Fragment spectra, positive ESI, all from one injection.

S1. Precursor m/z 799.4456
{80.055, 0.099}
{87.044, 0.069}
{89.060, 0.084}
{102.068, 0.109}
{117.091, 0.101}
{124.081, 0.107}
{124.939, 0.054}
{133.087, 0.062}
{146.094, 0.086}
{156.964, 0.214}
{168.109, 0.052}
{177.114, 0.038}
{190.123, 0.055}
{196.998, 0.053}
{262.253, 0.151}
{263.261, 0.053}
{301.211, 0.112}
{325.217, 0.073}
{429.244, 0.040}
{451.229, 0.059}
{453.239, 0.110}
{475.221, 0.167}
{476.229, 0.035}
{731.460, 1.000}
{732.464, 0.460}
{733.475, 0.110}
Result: Low-mass fragments fit 89.060 C4H9O2+, 87.044 C4H7O2+. RT 417 s.

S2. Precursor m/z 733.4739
{79.054, 0.049} C6H7+
{81.070, 0.216} C6H9+
{83.086, 0.042} C6H11+
{93.070, 0.051} C7H9+
{95.086, 0.203} C7H11+
{107.085, 0.047} C8H11+
{109.101, 0.093} C8H13+
{121.101, 0.043} C9H13+
{123.117, 0.047} C9H15+
{134.982, 1.000} CH5NaO4P+
{156.964, 0.044}
{453.237, 0.060} C22H39NaO6P+
{575.504, 0.048}
{576.508, 0.047}
{599.504, 0.113}
{600.506, 0.065}
{603.534, 0.031}
{621.485, 0.678}
{622.489, 0.339}
{623.497, 0.120}
{733.476, 0.288} precursor
Result: Tentatively CCCCCC=CCC=CCCCCCCCC(=O)OCC(COP(=O)(O)OC)OC(=O)CCCCCCCC=CCC=CCCCCC or a related isomer (C40H71O8P, [M+Na]+). This scan alone may not settle the call. Confidence 0.56. RT 419 s.
Structure candidates for C40H71O8P [M+Na]+, most likely first: CCCCCC=CCC=CCCCCCCCC(=O)OCC(COP(=O)(O)OC)OC(=O)CCCCCCCC=CCC=CCCCCC, p=0.56; CCC=CCC=CCC=CCCCCCCCCCC(=O)OC(COC(=O)CCCCCCCC=CCCCCCC)COP(=O)(O)OC, p=0.03; other, p=0.41

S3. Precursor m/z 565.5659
{81.071, 0.066} C6H9+
{95.087, 0.080} C7H11+
{158.966, 0.060}
{226.955, 0.097}
{266.289, 0.215}
{267.292, 0.073}
{281.295, 0.314} C18H37N2+
{282.283, 1.000}
{283.282, 0.274}
{284.294, 0.178} C18H38NO+
{285.303, 0.065}
{299.305, 0.238} C18H39N2O+
{300.313, 0.049}
{309.326, 0.349} C20H41N2+
{310.309, 0.993} C20H40NO+
{311.313, 0.244}
{327.337, 0.204} C20H43N2O+
{328.346, 0.077}
{547.535, 0.056}
{565.567, 0.132} precursor
Result: Composition C36H73N2O2+; not identified further. Confidence 1.00. RT 419 s.

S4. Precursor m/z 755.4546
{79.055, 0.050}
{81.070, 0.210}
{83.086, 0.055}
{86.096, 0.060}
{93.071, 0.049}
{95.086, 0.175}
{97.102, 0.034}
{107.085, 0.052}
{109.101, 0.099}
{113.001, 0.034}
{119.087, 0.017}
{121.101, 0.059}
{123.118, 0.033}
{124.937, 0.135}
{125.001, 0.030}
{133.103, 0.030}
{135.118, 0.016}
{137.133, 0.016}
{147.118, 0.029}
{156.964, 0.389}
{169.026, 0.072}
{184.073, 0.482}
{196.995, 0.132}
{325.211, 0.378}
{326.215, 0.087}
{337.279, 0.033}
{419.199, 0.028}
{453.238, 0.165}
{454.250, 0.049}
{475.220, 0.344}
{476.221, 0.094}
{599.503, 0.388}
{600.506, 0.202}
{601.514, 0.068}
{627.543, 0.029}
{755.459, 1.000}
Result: Low-mass fragments fit 121.101 C9H13+, 109.101 C8H13+, 107.085 C8H11+, 97.102 C7H13+, 95.086 C7H11+, 93.071 C7H9+, 86.096 C5H12N+, 83.086 C6H11+, 81.070 C6H9+, 79.055 C6H7+. RT 414 s.

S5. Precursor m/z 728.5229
{79.054, 0.099} C6H7+
{81.070, 0.512} C6H9+
{83.086, 0.104} C6H11+
{91.054, 0.076} C7H7+
{93.070, 0.147} C7H9+
{95.086, 0.454} C7H11+
{97.101, 0.068} C7H13+
{102.068, 0.037}
{105.070, 0.057} C8H9+
{107.086, 0.106} C8H11+
{109.101, 0.217} C8H13+
{113.000, 0.047} CH6O4P+
{117.091, 0.040} C6H13O2+
{119.085, 0.064} C9H11+
{121.101, 0.108} C9H13+
{123.117, 0.126} C9H15+
{124.081, 0.040}
{133.101, 0.078} C10H13+
{135.117, 0.081} C10H15+
{137.133, 0.054} C10H17+
{147.117, 0.066} C11H15+
{149.133, 0.052} C11H17+
{161.132, 0.062} C12H17+
{163.148, 0.038}
{168.107, 0.031}
{169.026, 0.143} C4H10O5P+
{175.148, 0.050} C13H19+
{245.226, 0.031}
{263.237, 0.092} C18H31O+
{333.203, 0.088}
{337.274, 0.056} C21H37O3+
{447.347, 0.046} C28H47O4+
{575.504, 0.127} C37H67O4+ (loss of C3H8NO4P)
{599.503, 1.000} C39H67O4+ (loss of CH8NO4P)
{600.507, 0.558}
{601.515, 0.191}
Result: [M+NH4]+ of C40H71O8P; probably CCCCCC=CCC=CCCCCCCCC(=O)OCC(COP(=O)(O)OC)OC(=O)CCCCCCCC=CCC=CCCCCC or a near isomer. Confidence 0.72. RT 418 s.
Structure candidates for C40H71O8P [M+NH4]+, most likely first: CCCCCC=CCC=CCCCCCCCC(=O)OCC(COP(=O)(O)OC)OC(=O)CCCCCCCC=CCC=CCCCCC, p=0.72; CCC=CCC=CCC=CCCCCCCCCCC(=O)OC(COC(=O)CCCCCCCC=CCCCCCC)COP(=O)(O)OC, p=0.03; other, p=0.25

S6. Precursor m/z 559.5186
{94.066, 0.059} C6H8N+
{262.253, 0.100} C18H32N+
{280.267, 0.060}
{285.214, 0.014}
{455.475, 0.015}
{475.137, 0.012}
{559.517, 1.000} precursor
Result: Tentatively N-[2-(hexadecanoylamino)ethyl]hexadecanamide, CCCCCCCCCCCCCCCC(=O)NCCNC(=O)CCCCCCCCCCCCCCC or a related isomer (C34H68N2O2, [M+Na]+). Likely class: Fatty Acyls. This ion alone may not settle the call. Confidence 0.61. RT 414 s.

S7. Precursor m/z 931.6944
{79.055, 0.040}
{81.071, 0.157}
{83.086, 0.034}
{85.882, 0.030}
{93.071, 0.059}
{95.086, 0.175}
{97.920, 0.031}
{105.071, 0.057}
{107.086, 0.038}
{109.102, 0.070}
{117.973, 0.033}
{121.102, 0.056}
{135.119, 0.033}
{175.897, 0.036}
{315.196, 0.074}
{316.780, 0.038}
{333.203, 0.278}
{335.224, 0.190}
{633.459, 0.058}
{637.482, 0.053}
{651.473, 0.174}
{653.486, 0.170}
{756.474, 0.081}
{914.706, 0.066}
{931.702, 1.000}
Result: Low-mass fragments fit 109.102 C8H13+, 107.086 C8H11+, 105.071 C8H9+, 95.086 C7H11+, 93.071 C7H9+, 83.086 C6H11+, 81.071 C6H9+, 79.055 C6H7+. RT 414 s.

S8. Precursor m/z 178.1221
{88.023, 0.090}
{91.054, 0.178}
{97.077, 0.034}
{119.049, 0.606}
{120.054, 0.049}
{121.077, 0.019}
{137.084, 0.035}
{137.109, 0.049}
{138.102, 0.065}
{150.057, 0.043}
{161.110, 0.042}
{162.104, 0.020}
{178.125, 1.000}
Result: Precursor loses C3H9N to 119.049. Low-mass fragments fit 138.102 C7H12N3+, 91.054 C7H7+. Commonly read as 91.054 (benzyl or tropylium), though other structures fit. Candidate ion formulas, none certain: C11H16NO+ 0.18. RT 419 s.

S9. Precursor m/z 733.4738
{79.054, 0.033}
{81.070, 0.193} C6H9+
{83.086, 0.039}
{93.070, 0.058} C7H9+
{95.086, 0.168} C7H11+
{97.101, 0.032}
{107.086, 0.038}
{109.101, 0.082} C8H13+
{121.101, 0.032}
{123.117, 0.045} C9H15+
{134.982, 1.000} CH5NaO4P+
{156.964, 0.040}
{453.238, 0.066}
{575.503, 0.050}
{576.507, 0.059}
{599.504, 0.114}
{600.508, 0.070}
{621.486, 0.668}
{622.489, 0.371}
{623.497, 0.110}
{733.475, 0.281} precursor
Result: Tentatively CCCCCC=CCC=CCCCCCCCC(=O)OCC(COP(=O)(O)OC)OC(=O)CCCCCCCC=CCC=CCCCCC or a related isomer (C40H71O8P, [M+Na]+). This scan alone may not settle the call. Confidence 0.56. RT 413 s.
Structure candidates for C40H71O8P [M+Na]+, most likely first: CCCCCC=CCC=CCCCCCCCC(=O)OCC(COP(=O)(O)OC)OC(=O)CCCCCCCC=CCC=CCCCCC, p=0.56; CCC=CCC=CCC=CCCCCCCCCCC(=O)OC(COC(=O)CCCCCCCC=CCCCCCC)COP(=O)(O)OC, p=0.03; other, p=0.41

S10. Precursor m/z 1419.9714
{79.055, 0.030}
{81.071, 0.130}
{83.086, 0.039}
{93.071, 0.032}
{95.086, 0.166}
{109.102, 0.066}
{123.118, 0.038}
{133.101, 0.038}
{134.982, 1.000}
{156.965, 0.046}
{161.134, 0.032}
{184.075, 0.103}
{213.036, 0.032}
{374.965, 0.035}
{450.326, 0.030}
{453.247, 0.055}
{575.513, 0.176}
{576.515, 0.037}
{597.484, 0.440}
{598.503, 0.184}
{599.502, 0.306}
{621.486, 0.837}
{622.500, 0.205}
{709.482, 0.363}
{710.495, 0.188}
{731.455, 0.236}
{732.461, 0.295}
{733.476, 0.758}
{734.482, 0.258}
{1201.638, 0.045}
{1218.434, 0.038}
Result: Low-mass fragments fit 109.102 C8H13+, 95.086 C7H11+, 81.071 C6H9+. RT 417 s.

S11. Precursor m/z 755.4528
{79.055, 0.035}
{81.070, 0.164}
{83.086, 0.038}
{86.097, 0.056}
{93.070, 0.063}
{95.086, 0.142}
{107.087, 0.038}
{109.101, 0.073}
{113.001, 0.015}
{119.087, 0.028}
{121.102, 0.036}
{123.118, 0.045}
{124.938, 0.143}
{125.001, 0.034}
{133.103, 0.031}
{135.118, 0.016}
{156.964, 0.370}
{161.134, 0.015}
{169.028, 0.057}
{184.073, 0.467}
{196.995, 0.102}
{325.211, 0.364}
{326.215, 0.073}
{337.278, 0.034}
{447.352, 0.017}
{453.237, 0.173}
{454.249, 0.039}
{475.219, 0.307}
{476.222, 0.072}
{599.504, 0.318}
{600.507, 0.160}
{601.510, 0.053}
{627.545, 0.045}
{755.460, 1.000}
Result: Low-mass fragments fit 109.101 C8H13+, 95.086 C7H11+, 93.070 C7H9+, 86.097 C5H12N+, 83.086 C6H11+, 81.070 C6H9+, 79.055 C6H7+. RT 420 s.

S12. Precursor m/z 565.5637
{81.070, 0.032}
{226.954, 0.057}
{264.271, 0.031}
{266.284, 0.252} C18H36N+
{267.291, 0.089}
{281.295, 0.347} C18H37N2+
{282.278, 1.000} C18H36NO+
{283.282, 0.224}
{284.294, 0.188} C18H38NO+
{285.302, 0.054}
{299.305, 0.197} C18H39N2O+
{300.313, 0.058}
{309.325, 0.302} C20H41N2+
{310.277, 0.046}
{310.315, 0.944}
{311.313, 0.241}
{327.337, 0.182} C20H43N2O+
{547.530, 0.042}
{565.567, 0.111} precursor
Result: [M+H]+ of C36H72N2O2; probably N-[2-(hexadecanoylamino)ethyl]octadecanamide, CCCCCCCCCCCCCCCCCC(=O)NCCNC(=O)CCCCCCCCCCCCCCC or a near isomer. Confidence 0.72. RT 413 s.
Structure candidates for C36H72N2O2 [M+H]+, most likely first: N-[2-(hexadecanoylamino)ethyl]octadecanamide, CCCCCCCCCCCCCCCCCC(=O)NCCNC(=O)CCCCCCCCCCCCCCC, p=0.72; other, p=0.28

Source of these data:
Organism or sample type: Zea mays with Bacillus subtilis
Acquired on: Q-Exactive
Preparation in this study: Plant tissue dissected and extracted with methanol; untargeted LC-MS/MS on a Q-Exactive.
Extract: methanol
Material: corn plant tissue
Treatment: Bacillus subtilis inoculation
Dataset: Corn-Bacillus Interaction V
Keywords: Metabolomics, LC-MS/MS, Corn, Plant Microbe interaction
